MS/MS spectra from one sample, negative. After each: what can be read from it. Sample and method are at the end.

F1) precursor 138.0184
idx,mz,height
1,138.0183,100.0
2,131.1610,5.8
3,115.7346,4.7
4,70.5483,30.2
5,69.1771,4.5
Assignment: Reads as inorganic or metal-containing ion. A better scan would help confirm this. Confidence 0.78. Eluted at 13.2 min. Collision energy 21.5.

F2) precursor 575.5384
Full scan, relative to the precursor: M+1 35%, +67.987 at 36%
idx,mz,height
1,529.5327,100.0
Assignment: Reads as inorganic or metal-containing ion. A better scan would help confirm this. Confidence 0.78. Eluted at 13.2 min. Collision energy 21.5.

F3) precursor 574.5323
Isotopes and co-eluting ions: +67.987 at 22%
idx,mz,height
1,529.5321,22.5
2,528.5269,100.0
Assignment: Reads as inorganic or metal-containing ion. A better scan would help confirm this. Confidence 0.78. Eluted at 13.2 min. Collision energy 21.5.

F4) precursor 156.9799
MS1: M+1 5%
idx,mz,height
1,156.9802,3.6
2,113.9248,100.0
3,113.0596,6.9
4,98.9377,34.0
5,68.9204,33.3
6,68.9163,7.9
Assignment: Reads as inorganic or metal-containing ion. Confidence 0.80. Eluted at 13.2 min. Collision energy 21.5.

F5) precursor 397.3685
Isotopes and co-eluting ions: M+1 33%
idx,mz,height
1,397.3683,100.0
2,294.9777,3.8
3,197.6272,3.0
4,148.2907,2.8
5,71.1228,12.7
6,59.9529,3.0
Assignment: Ion formula probably C25H49O3-. A better scan would help confirm this. Eluted at 13.2 min. Collision energy 21.5.

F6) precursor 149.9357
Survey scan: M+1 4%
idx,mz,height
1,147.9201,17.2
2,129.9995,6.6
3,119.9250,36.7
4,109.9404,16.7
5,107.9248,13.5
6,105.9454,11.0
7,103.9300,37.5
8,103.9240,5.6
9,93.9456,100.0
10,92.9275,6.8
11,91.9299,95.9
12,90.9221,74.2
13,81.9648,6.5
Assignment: Reads as inorganic or metal-containing ion. Confidence 0.80. Eluted at 13.2 min. Collision energy 21.5.

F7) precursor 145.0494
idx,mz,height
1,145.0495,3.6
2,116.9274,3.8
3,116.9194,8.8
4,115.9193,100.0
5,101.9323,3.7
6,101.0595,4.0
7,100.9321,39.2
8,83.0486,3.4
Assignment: Reads as inorganic or metal-containing ion. Confidence 0.80. The spectrum may be mixed. Eluted at 13.3 min. Collision energy 21.5.

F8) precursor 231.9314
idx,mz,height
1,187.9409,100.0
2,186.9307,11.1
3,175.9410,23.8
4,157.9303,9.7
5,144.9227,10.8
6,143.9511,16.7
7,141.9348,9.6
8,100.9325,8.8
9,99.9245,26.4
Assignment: Reads as inorganic or metal-containing ion. Confidence 0.80. Eluted at 13.3 min. Collision energy 21.5.

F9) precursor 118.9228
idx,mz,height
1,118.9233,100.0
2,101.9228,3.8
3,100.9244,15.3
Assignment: Reads as inorganic or metal-containing ion. A better scan would help confirm this. Confidence 0.78. The spectrum may be mixed. Eluted at 13.2 min. Collision energy 21.5.

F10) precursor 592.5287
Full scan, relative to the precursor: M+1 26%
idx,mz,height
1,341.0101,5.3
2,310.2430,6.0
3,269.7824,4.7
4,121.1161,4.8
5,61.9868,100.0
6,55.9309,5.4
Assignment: Reads as inorganic or metal-containing ion. Confidence 0.65. Eluted at 13.1 min. Collision energy 21.5.

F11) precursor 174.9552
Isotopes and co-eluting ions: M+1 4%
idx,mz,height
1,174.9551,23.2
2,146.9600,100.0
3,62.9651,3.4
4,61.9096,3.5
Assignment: Reads as inorganic or metal-containing ion. A better scan would help confirm this. Confidence 0.78. Eluted at 13.2 min. Collision energy 21.5.

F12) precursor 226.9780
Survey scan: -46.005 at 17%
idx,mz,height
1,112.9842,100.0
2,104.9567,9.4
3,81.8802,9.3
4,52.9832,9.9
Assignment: Reads as inorganic or metal-containing ion. Confidence 0.65. Eluted at 13.2 min. Collision energy 21.5.

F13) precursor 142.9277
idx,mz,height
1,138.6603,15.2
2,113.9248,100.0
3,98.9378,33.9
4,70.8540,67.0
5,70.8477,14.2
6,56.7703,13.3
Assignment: Reads as inorganic or metal-containing ion. A better scan would help confirm this. Confidence 0.78. Eluted at 13.2 min. Collision energy 21.5.

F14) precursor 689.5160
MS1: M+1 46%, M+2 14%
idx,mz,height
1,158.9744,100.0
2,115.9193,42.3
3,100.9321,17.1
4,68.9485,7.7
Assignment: Reads as inorganic or metal-containing ion. Confidence 0.80. Eluted at 13.2 min. Collision energy 21.5.

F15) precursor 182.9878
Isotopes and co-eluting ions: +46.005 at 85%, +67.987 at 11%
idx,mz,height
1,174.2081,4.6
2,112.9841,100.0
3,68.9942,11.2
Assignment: Reads as inorganic or metal-containing ion. A better scan would help confirm this. Confidence 0.78. Eluted at 13.1 min. Collision energy 21.5.

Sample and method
Sample origin: Solanum lycopersicum
Acquired on: Thermo Q Exactive Plus Orbitrap
Preparation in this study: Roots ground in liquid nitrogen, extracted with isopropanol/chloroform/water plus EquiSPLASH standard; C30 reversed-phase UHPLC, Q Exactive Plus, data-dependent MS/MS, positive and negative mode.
This injection: treatment: control (no waterlogging); material: roots; extract: isopropanol/chloroform/methanol lipid extraction; strain: Moneymaker; method: C30 reversed phase, negative mode
Dataset: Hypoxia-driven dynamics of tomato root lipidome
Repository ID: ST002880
